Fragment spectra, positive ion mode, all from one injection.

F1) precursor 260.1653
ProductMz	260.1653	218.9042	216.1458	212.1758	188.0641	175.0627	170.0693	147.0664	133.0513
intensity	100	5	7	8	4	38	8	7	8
ann	C16H22NO2+ precursor	-	-	-	-	C10H9NO2+•	-	-	C8H7NO+•
Annotation: [M+H]+ of C16H21NO2, probably 2-heptyl-3-hydroxy-4(1H)-Quinolone, CCCCCCCc1nc2ccccc2c(O)c1O. Class: Quinolines and derivatives. Estimated probability 0.80. Retention time: 8.2 min.
Ranked candidates for C16H21NO2 [M+H]+: 0.80 2-heptyl-3-hydroxy-4(1H)-Quinolone, CCCCCCCc1nc2ccccc2c(O)c1O; 0.20 none of these

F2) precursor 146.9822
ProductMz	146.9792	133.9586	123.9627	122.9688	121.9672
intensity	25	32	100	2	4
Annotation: Reads as inorganic or metal-containing ion. Estimated probability 0.80. Retention time: 7.2 min.

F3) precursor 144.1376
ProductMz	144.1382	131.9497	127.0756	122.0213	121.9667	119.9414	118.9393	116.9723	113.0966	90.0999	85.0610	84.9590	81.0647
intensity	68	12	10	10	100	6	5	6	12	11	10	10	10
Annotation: Ion formula probably C8H18NO+. A better scan would help confirm this. Some main peaks are unassigned, so the spectrum may be mixed. Retention time: 3.8 min.

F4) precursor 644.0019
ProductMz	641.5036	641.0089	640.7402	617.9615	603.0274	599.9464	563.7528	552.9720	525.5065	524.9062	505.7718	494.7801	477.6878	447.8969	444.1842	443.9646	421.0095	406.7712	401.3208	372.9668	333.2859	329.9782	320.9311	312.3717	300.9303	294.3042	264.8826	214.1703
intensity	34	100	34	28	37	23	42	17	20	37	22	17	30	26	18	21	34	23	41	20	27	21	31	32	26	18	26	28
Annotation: Reads as inorganic or metal-containing ion. Estimated probability 0.65. Retention time: 2.3 min.

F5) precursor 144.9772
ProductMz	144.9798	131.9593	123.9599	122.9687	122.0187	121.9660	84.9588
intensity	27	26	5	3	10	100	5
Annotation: Reads as inorganic or metal-containing ion. Estimated probability 0.80. Retention time: 4.0 min.

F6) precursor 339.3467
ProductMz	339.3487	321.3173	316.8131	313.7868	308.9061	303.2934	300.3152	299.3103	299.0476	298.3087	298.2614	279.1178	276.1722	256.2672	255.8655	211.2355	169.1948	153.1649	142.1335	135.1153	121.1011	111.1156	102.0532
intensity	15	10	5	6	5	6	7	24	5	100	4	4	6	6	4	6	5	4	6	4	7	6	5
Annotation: Small ions: 121.1011 C9H13+, 111.1156 C8H15+. Retention time: 8.2 min.

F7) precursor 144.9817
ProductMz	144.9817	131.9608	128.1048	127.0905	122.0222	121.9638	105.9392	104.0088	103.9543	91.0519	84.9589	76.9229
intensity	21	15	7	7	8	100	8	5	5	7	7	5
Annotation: Reads as inorganic or metal-containing ion. Estimated probability 0.80. Retention time: 3.6 min.

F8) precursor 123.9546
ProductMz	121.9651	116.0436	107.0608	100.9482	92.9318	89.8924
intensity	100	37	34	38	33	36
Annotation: Reads as inorganic or metal-containing ion. Estimated probability 0.65. Retention time: 10.1 min.

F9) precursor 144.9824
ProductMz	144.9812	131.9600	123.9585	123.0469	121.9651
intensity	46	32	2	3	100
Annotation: Reads as inorganic or metal-containing ion. Estimated probability 0.80. Retention time: 4.8 min.

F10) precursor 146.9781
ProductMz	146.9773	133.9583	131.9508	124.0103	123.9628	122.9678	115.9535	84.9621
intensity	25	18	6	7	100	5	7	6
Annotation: Reads as inorganic or metal-containing ion. Estimated probability 0.80. Retention time: 4.9 min.

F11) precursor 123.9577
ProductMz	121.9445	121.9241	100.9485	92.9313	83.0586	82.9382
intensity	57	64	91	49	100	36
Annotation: Reads as inorganic or metal-containing ion. Estimated probability 0.65. Retention time: 10.4 min.

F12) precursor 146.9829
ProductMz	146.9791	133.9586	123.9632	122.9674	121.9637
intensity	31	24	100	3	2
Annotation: Reads as inorganic or metal-containing ion. Estimated probability 0.80. Retention time: 8.2 min.

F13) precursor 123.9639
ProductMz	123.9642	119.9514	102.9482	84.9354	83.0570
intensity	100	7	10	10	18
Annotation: Reads as inorganic or metal-containing ion. Estimated probability 0.65. Retention time: 7.8 min.

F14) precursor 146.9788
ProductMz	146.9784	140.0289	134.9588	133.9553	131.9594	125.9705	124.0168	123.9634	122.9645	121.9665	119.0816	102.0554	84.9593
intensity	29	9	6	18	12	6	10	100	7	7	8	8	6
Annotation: Reads as inorganic or metal-containing ion. Estimated probability 0.80. Retention time: 4.3 min.

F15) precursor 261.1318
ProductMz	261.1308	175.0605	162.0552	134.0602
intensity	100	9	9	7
ann	C11H18N4NaO2+ precursor	-	C9H8NO2+ loss of C2H10N3Na	C8H8NO+
Annotation: Ion formula probably C11H18N4NaO2+. Estimated probability 0.54. Retention time: 8.5 min.

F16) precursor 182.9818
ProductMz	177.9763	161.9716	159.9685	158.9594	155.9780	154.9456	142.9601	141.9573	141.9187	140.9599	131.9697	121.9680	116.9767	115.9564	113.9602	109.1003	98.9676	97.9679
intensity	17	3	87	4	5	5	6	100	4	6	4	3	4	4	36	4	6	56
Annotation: Reads as inorganic or metal-containing ion. Estimated probability 0.80. Retention time: 1.7 min.

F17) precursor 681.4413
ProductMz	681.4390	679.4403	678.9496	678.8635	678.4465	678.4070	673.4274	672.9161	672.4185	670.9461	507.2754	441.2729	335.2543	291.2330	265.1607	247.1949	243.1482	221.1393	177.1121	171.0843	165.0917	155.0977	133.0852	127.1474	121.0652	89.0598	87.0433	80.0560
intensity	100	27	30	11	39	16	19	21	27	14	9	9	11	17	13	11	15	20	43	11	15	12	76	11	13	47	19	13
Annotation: Small ions: 127.1474 C9H19+, 121.0652 C8H9O+, 89.0598 C4H9O2+, 87.0433 C4H7O2+. Retention time: 6.2 min.

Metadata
Organism: Homo sapiens
Acquired on: maXis impact HD
Extract: 90% ethanol-water
Method: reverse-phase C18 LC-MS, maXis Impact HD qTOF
Material: stool (fecal swab)
Dataset: American Gut Phase 1 - Metabolomics
